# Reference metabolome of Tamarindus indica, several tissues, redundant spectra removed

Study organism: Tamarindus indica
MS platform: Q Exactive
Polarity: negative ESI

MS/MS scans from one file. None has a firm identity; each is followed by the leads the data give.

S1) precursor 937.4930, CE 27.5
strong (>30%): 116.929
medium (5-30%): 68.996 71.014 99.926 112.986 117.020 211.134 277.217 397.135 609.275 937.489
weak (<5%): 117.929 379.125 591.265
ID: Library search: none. No formula scored well. By mass alone: 117.020 C4H5O4-, 71.014 C3H3O2-.

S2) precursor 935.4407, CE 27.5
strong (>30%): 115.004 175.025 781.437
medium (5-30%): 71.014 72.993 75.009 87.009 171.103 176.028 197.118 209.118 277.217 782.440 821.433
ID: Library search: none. No formula scored well. By mass alone: 171.103 C9H15O3-, 115.004 C4H3O4-, 87.009 C3H3O3-, 75.009 C2H3O3-, 72.993 C2HO3-, 71.014 C3H3O2-.

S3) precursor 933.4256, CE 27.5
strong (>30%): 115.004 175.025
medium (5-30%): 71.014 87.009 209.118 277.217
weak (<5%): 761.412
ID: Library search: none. No formula scored well. By mass alone: 115.004 C4H3O4-, 87.009 C3H3O3-, 71.014 C3H3O2-.

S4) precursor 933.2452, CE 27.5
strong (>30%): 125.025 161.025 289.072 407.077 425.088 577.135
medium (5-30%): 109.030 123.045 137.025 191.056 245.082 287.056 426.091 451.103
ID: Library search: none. No formula scored well. By mass alone: 125.025 C6H5O3-, 123.045 C7H7O2-, 109.030 C6H5O2-.

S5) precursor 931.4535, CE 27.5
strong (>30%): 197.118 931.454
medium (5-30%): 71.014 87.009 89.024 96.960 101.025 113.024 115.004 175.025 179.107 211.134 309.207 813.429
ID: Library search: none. No formula scored well. By mass alone: 115.004 C4H3O4-, 113.024 C5H5O3-, 101.025 C4H5O3-, 89.024 C3H5O3-, 87.009 C3H3O3-, 71.014 C3H3O2-.

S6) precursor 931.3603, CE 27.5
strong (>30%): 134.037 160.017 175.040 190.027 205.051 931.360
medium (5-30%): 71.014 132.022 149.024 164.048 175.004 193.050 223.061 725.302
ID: Likely formula C46H60O20 ([M-H]-, ion C46H59O20-).
Peak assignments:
  71.014 = C3H3O2-
  134.037 = C8H6O2-•
  149.024 = C8H5O3-
  164.048 = C9H8O3-•
  175.040 = C10H7O3-
  190.027 = C10H6O4-•
  193.050 = C10H9O4-
  205.051 = C11H9O4-
  223.061 = C11H11O5-
  725.302 = C35H49O16-
  931.360 = precursor

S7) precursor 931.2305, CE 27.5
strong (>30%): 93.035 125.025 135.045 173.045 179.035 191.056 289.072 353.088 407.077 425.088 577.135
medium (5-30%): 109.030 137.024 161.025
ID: Ion formula probably C46H43O21-.
Peak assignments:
  93.035 = C6H5O-
  109.030 = C6H5O2-
  125.025 = C6H5O3-
  135.045 = C8H7O2-
  137.024 = C7H5O3-
  161.025 = C9H5O3-
  173.045 = C7H9O5-
  179.035 = C9H7O4-
  191.056 = C7H11O6-
  289.072 = C15H13O6-
  353.088 = C16H17O9-
  407.077 = C22H15O8-
  425.088 = C22H17O9-
  577.135 = C30H25O12-

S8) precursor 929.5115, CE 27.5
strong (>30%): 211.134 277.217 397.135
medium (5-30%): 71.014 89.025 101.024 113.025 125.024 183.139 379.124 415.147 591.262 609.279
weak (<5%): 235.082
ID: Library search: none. No formula scored well. By mass alone: 125.024 C6H5O3-, 113.025 C5H5O3-, 101.024 C4H5O3-, 89.025 C3H5O3-, 71.014 C3H3O2-.

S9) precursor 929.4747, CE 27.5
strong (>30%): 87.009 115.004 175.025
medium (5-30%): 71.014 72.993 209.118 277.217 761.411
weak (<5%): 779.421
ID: Ion formula probably C46H73O19-.
Peak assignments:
  71.014 = C3H3O2-
  72.993 = C2HO3-
  87.009 = C3H3O3-
  115.004 = C4H3O4-
  175.025 = C6H7O6-
  209.118 = C12H17O3-
  277.217 = C18H29O2-
  761.411 = C41H61O13- loss of C5H12O6

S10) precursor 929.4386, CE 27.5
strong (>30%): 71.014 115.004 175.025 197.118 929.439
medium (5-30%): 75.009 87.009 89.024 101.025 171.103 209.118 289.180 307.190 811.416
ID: Ion formula probably C45H69O20-.
Peak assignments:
  71.014 = C3H3O2-
  75.009 = C2H3O3-
  87.009 = C3H3O3-
  89.024 = C3H5O3-
  101.025 = C4H5O3-
  115.004 = C4H3O4-
  171.103 = C9H15O3-
  175.025 = C6H7O6-
  197.118 = C11H17O3-
  209.118 = C12H17O3-
  811.416 = C41H63O16- loss of C4H6O4
  929.439 = precursor

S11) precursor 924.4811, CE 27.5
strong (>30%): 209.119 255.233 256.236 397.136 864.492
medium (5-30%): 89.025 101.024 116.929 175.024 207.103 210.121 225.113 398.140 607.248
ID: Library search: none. No formula scored well. By mass alone: 89.025 C3H5O3-. Commonly read as 89.025 (lactate), though other structures fit.

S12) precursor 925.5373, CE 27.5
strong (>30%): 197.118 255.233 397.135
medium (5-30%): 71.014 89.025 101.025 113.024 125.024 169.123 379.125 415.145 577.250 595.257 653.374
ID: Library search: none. No formula scored well. By mass alone: 169.123 C10H17O2-, 125.024 C6H5O3-, 113.024 C5H5O3-, 101.025 C4H5O3-, 89.025 C3H5O3-, 71.014 C3H3O2-.

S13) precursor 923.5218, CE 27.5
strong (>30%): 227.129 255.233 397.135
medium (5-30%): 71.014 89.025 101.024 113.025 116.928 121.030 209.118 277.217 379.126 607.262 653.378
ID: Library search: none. No formula scored well. By mass alone: 113.025 C5H5O3-, 101.024 C4H5O3-, 89.025 C3H5O3-, 71.014 C3H3O2-.

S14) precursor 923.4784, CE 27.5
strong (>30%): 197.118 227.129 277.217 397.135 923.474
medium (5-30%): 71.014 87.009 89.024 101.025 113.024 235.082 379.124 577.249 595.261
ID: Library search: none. No formula scored well. By mass alone: 113.024 C5H5O3-, 101.025 C4H5O3-, 89.024 C3H5O3-, 87.009 C3H3O3-, 71.014 C3H3O2-. Commonly read as 113.024 (hexuronic acid or hexose fragment), 89.024 (lactate), though other structures fit.

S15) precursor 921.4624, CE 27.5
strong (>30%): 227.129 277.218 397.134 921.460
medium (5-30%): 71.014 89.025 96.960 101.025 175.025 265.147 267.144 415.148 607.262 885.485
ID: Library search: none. No formula scored well. By mass alone: 101.025 C4H5O3-, 89.025 C3H5O3-, 71.014 C3H3O2-.

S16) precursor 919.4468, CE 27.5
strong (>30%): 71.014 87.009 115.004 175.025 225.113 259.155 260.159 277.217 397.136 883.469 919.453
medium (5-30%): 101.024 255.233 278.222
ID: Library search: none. No formula scored well. By mass alone: 115.004 C4H3O4-, 101.024 C4H5O3-, 87.009 C3H3O3-, 71.014 C3H3O2-.

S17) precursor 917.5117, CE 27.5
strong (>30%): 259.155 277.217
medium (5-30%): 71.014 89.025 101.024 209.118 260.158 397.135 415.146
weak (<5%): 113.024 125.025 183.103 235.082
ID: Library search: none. No formula scored well. By mass alone: 101.024 C4H5O3-, 89.025 C3H5O3-, 71.014 C3H3O2-.

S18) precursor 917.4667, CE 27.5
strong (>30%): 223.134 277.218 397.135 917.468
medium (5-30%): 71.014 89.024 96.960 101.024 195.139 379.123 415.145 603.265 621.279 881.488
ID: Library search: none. No formula scored well. By mass alone: 101.024 C4H5O3-, 89.024 C3H5O3-, 71.014 C3H3O2-. Commonly read as 89.024 (lactate), though other structures fit.

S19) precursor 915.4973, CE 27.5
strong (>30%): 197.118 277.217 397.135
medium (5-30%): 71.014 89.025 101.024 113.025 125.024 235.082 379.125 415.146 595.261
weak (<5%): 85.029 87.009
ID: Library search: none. No formula scored well. By mass alone: 125.024 C6H5O3-, 113.025 C5H5O3-, 101.024 C4H5O3-, 89.025 C3H5O3-, 71.014 C3H3O2-.

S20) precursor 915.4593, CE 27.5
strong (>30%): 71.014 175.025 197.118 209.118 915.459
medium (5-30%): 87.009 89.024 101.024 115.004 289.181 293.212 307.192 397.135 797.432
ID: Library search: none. No formula scored well. By mass alone: 115.004 C4H3O4-, 101.024 C4H5O3-, 89.024 C3H5O3-, 87.009 C3H3O3-, 71.014 C3H3O2-. Commonly read as 89.024 (lactate), though other structures fit.

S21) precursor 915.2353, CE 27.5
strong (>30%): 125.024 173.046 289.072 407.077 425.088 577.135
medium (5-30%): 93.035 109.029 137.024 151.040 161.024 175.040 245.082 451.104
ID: Likely formula C46H44O20 ([M-H]-, ion C46H43O20-).
Peak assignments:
  93.035 = C6H5O-
  109.029 = C6H5O2-
  125.024 = C6H5O3-
  137.024 = C7H5O3-
  151.040 = C8H7O3-
  161.024 = C9H5O3-
  173.046 = C7H9O5-
  175.040 = C10H7O3-
  245.082 = C14H13O4-
  289.072 = C15H13O6-
  407.077 = C22H15O8-
  425.088 = C22H17O9-
  451.104 = C24H19O9-
  577.135 = C30H25O12-

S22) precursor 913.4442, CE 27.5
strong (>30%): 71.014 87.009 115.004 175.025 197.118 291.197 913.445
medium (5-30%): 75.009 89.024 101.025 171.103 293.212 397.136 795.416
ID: Ion formula probably C45H69O19-.
Peak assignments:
  71.014 = C3H3O2-
  75.009 = C2H3O3-
  87.009 = C3H3O3-
  89.024 = C3H5O3-
  101.025 = C4H5O3-
  115.004 = C4H3O4-
  171.103 = C9H15O3-
  175.025 = C6H7O6-
  197.118 = C11H17O3-
  291.197 = C18H27O3-
  293.212 = C18H29O3-
  397.136 = C15H25O12-
  913.445 = precursor

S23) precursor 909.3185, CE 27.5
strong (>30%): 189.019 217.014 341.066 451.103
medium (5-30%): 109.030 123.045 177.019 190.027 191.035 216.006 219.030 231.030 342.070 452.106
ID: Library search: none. No formula scored well. By mass alone: 123.045 C7H7O2-, 109.030 C6H5O2-.

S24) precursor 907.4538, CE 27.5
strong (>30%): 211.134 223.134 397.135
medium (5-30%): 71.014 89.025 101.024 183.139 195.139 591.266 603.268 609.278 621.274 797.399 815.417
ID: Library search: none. No formula scored well. By mass alone: 101.024 C4H5O3-, 89.025 C3H5O3-, 71.014 C3H3O2-. Commonly read as 89.025 (lactate), though other structures fit.

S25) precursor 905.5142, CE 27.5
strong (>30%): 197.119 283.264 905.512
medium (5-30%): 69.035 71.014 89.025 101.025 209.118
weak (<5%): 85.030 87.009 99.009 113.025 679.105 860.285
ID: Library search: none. No formula scored well. By mass alone: 101.025 C4H5O3-, 99.009 C4H3O3-, 89.025 C3H5O3-, 87.009 C3H3O3-, 85.030 C4H5O2-, 71.014 C3H3O2-, 69.035 C4H5O-. Commonly read as 89.025 (lactate), though other structures fit.

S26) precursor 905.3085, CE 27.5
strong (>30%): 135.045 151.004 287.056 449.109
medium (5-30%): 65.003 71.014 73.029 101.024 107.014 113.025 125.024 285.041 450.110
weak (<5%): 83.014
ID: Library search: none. No formula scored well. By mass alone: 125.024 C6H5O3-, 113.025 C5H5O3-, 101.024 C4H5O3-, 73.029 C3H5O2-, 71.014 C3H3O2-.

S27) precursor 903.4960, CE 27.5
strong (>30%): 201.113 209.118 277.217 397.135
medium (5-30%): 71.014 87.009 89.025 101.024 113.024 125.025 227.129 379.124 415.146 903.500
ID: Ion formula probably C45H75O18-.
Peak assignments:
  71.014 = C3H3O2-
  87.009 = C3H3O3-
  89.025 = C3H5O3-
  101.024 = C4H5O3-
  113.024 = C5H5O3-
  125.025 = C6H5O3-
  201.113 = C10H17O4-
  209.118 = C12H17O3-
  227.129 = C12H19O4-
  277.217 = C18H29O2-
  397.135 = C15H25O12-
  415.146 = C15H27O13-
  903.500 = precursor

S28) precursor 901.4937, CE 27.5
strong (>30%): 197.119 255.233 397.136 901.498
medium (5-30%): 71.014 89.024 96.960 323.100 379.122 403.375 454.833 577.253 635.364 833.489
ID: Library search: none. No formula scored well. By mass alone: 89.024 C3H5O3-, 71.014 C3H3O2-. Commonly read as 89.024 (lactate), though other structures fit.

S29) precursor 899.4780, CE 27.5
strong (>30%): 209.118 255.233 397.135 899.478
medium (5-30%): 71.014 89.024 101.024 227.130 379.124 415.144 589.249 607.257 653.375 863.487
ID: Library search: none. No formula scored well. By mass alone: 101.024 C4H5O3-, 89.024 C3H5O3-, 71.014 C3H3O2-.
